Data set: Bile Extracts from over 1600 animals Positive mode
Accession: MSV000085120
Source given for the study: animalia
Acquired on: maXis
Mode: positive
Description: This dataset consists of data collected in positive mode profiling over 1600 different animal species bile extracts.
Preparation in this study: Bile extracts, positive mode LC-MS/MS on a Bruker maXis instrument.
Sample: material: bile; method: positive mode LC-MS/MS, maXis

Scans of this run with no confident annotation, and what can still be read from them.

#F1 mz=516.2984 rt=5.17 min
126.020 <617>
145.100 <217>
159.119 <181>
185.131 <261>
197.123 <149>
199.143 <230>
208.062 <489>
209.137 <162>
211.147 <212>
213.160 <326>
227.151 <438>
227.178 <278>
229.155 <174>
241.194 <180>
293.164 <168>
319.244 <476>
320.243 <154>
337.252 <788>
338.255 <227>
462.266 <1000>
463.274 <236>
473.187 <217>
[M+H]+ of C26H45NO7S; probably Taurocholic acid, CC(CCC(=O)NCCS(=O)(=O)O)C1CCC2C3C(O)CC4CC(O)CCC4(C)C3CC(O)C12C or a near isomer.
Chance of each structure for C26H45NO7S [M+H]+: Taurocholic acid, CC(CCC(=O)NCCS(=O)(=O)O)C1CCC2C3C(O)CC4CC(O)CCC4(C)C3CC(O)C12C: 0.20; CC(CCC(=O)NCCS(=O)(=O)O)C1CCC2C3(O)CCC4CC(O)CCC4(C)C3CC(O)C12C: 0.07; CC(CCC(=O)NCCS(=O)(=O)O)C1CCC2(O)C3C(O)CC4CC(O)CCC4(C)C3CCC12C: 0.06; other: 0.67

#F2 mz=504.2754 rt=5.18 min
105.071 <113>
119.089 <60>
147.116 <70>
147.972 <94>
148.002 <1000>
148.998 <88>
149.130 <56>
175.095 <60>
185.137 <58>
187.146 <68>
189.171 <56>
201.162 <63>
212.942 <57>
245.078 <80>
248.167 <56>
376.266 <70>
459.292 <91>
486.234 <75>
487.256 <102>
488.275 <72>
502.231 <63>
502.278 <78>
Likely formula C26H43NO5S ([M+Na]+, ion C26H43NNaO5S+).
Chance of each structure for C26H43NO5S [M+Na]+: CC(CCC(=O)NCCS(=O)(=O)O)C1CCC2C3CC=C4CC(O)CCC4(C)C3CCC12C: 0.42; other: 0.58

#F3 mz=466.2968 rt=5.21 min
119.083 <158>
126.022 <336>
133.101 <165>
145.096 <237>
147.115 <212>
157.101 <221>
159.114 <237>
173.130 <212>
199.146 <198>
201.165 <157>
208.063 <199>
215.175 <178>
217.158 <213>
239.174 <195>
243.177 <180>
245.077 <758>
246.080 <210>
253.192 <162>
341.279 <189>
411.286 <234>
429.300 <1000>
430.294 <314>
Best ion formula, uncertain: C26H44NO4S+. This scan alone may not settle the call.

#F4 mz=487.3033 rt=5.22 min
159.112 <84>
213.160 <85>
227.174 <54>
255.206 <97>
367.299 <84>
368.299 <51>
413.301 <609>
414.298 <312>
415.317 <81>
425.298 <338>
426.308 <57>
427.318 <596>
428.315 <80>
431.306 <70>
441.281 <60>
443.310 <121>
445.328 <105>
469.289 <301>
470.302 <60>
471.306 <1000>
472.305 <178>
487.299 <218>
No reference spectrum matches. No confident formula. Precursor loses H2O to 469.289, C2H2O3 to 413.301.

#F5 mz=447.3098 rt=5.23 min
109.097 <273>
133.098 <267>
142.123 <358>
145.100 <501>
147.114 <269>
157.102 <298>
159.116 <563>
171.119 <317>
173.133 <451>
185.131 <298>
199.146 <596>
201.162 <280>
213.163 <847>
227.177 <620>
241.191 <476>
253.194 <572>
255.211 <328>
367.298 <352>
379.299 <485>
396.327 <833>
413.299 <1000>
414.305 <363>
Ion formula C27H43O5+; adduct and structure open.

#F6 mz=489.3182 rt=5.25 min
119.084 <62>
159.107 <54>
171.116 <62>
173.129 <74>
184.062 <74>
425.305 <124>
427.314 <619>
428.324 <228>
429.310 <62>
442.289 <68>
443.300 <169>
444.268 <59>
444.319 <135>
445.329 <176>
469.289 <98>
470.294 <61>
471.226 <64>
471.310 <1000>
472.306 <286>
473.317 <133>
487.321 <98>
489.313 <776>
Ion formula C27H46NaO6+; adduct and structure open. This scan alone may not settle the call.

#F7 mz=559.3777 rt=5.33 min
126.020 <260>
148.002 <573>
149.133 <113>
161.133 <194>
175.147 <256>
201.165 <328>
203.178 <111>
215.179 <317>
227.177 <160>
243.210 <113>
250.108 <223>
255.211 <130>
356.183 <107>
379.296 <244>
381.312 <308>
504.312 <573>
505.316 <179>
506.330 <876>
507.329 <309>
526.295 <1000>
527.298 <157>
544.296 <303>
Likely formula C29H51NO6S ([M+NH4]+, ion C29H55N2O6S+).
Chance of each structure for C29H51NO6S [M+NH4]+: 3alpha,7alpha-dihydroxy-5beta-cholestan-26-oyl taurine, CC(CCCC(C)C1CCC2C3C(O)CC4CC(O)CCC4(C)C3CCC12C)C(=O)NCCS(=O)(=O)O: 0.45; other: 0.55

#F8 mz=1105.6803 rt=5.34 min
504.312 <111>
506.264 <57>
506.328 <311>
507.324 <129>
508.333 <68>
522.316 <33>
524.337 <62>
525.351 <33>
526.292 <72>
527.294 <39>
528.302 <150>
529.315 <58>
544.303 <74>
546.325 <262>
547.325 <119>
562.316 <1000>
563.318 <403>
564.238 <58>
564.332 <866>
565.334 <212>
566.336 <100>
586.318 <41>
Best ion formula, uncertain: C58H102N2NaO12S2+. Much of the strong signal is not assigned to this ion.

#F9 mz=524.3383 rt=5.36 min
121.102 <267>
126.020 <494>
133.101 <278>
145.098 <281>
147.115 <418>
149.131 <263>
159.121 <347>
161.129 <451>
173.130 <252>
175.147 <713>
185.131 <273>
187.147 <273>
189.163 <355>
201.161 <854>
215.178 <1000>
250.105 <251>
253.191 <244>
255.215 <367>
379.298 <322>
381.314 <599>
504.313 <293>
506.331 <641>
[M+H-H2O]+ of C29H51NO6S; a weak lead is 3alpha,7alpha-dihydroxy-5beta-cholestan-26-oyl taurine, CC(CCCC(C)C1CCC2C3C(O)CC4CC(O)CCC4(C)C3CCC12C)C(=O)NCCS(=O)(=O)O or something close to it.
Chance of each structure for C29H51NO6S [M+H-H2O]+: 3alpha,7alpha-dihydroxy-5beta-cholestan-26-oyl taurine, CC(CCCC(C)C1CCC2C3C(O)CC4CC(O)CCC4(C)C3CCC12C)C(=O)NCCS(=O)(=O)O: 0.41; other: 0.59

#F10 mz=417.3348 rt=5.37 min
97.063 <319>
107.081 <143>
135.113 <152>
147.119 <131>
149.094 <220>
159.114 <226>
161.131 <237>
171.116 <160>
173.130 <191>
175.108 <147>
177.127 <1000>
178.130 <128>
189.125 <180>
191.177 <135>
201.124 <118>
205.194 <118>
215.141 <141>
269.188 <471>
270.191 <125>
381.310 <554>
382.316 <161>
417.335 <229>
Ion formula C27H45O3+; adduct and structure open. This scan alone may not settle the call.
Chance of each structure for C27H44O3 [M+H]+: Secalciferol, C=C1CCC(O)CC1=CC=C1CCCC2(C)C1CCC2C(C)CCC(O)C(C)(C)O: 0.32; Tigogenin, CC1CCC2(OC1)OC1CC3C4CCC5CC(O)CCC5(C)C4CCC3(C)C1C2C: 0.13; CC1=C(CCC(C)CO)OC2CC3C4CCC5CC(O)CCC5(C)C4CCC3(C)C12: 0.13; CC1COC(C2OC3CC4C5CCC6CC(O)CCC6(C)C5CCC4(C)C3C2C)C1: 0.05; other: 0.37

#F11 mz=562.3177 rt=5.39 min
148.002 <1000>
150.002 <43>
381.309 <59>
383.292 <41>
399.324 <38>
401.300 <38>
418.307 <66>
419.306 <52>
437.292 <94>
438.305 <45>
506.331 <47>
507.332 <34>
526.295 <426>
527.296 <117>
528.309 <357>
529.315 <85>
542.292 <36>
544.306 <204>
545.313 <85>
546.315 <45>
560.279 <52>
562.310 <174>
Best ion formula, uncertain: C29H49NNaO6S+. This scan alone may not settle the call.

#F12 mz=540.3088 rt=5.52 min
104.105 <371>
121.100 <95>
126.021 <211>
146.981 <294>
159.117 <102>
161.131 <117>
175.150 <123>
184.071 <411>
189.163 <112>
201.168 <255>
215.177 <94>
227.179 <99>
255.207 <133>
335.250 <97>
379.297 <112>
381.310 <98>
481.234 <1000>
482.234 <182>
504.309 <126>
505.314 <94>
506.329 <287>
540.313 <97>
Peaks explained: 481.234 C25H38O7P+, 161.131 C12H17+. Best ion formula, uncertain: C28H47NO7P+.

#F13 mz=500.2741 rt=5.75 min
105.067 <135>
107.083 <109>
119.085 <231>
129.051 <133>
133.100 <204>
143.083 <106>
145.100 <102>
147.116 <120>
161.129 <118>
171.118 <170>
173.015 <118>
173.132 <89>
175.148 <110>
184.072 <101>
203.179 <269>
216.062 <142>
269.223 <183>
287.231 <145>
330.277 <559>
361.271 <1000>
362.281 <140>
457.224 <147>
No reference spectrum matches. Candidate ion formulas, none certain: C23H44NNaO7P+ (91% of fragment height). Small ions: 147.116 C11H15+, 133.100 C10H13+, 119.085 C9H11+.

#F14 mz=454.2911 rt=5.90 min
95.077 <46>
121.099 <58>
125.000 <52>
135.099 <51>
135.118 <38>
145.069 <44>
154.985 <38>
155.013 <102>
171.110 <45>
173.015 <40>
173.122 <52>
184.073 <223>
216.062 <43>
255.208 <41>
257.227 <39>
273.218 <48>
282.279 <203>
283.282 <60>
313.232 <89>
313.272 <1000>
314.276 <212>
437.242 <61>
Ion formula C21H45NO7P+; adduct and structure open. This scan alone may not settle the call.

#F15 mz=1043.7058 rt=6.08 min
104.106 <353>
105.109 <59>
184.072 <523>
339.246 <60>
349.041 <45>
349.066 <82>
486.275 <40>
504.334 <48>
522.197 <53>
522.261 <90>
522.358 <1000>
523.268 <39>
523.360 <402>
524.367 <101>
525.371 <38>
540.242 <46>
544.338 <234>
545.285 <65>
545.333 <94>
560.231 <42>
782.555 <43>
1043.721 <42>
Ion formula C52H105N2O14P2+; adduct and structure open. Much of the strong signal is not assigned to this ion.
